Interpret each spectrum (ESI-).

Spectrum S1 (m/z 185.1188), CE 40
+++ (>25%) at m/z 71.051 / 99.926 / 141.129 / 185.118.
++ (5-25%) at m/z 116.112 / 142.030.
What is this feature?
Ion C10H17O3-, likely [M-H]- of C10H18O3; structure open. The spectrum may be mixed. Eluted at 10.8 min.

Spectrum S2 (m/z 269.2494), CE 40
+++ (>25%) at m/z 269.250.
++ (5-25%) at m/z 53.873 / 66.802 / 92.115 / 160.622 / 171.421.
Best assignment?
Best ion formula, uncertain: C17H33O2-. This scan alone may not settle the call. Eluted at 10.7 min.

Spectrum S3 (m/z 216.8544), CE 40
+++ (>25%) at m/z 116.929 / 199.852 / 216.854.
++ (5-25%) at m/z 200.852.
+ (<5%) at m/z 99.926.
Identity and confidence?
Reads as inorganic or metal-containing ion. Eluted at 10.8 min.

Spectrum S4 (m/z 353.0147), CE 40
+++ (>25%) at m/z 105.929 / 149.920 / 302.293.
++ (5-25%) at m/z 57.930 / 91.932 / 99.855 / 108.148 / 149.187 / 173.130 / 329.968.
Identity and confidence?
Reads as inorganic or metal-containing ion. Eluted at 10.8 min.

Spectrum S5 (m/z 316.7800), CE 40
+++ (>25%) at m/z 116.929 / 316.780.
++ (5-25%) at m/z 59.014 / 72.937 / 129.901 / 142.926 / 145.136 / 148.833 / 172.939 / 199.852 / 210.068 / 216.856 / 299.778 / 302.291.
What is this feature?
Reads as inorganic or metal-containing ion. Eluted at 10.8 min.

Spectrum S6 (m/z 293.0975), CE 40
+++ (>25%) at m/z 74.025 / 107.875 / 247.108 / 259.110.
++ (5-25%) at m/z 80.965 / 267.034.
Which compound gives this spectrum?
Mass differences fit H2S to 259.110. Ranked ion formulas (unconfirmed): C14H17N2O3S- (score 0.64, explains 59%). Top candidate: [M-H]- of C14H18N2O3S. Under C14H17N2O3S-: fragments: 259.110 C14H15N2O3-, 80.965 HO3S-, 74.025 C2H4NO2-. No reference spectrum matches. Eluted at 10.8 min.

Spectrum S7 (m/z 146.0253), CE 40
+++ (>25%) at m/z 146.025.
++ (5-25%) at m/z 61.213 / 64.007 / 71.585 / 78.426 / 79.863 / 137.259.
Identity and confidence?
Best ion formula, uncertain: C8H4NO2-. This scan alone may not settle the call. Eluted at 10.7 min.

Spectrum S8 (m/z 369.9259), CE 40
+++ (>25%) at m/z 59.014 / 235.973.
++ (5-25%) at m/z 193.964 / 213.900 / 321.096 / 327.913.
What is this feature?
Reads as inorganic or metal-containing ion. The spectrum may be mixed. Eluted at 10.8 min.

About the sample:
Sample origin: Mus musculus
Acquired on: Thermo Q Exactive HF hybrid Orbitrap
Preparation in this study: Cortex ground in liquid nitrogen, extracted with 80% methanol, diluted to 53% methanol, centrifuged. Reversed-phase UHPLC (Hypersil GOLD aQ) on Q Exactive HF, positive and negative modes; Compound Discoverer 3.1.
Run details: material: anterior cingulate cortex; genotype: Shank3b knockout; treatment: KO; chromatography: Reversed phase; Thermo Hypersil GOLD aQ (100 x 2.1mm,1.9um); sample source: Anterior Cingulate Cortex
Study: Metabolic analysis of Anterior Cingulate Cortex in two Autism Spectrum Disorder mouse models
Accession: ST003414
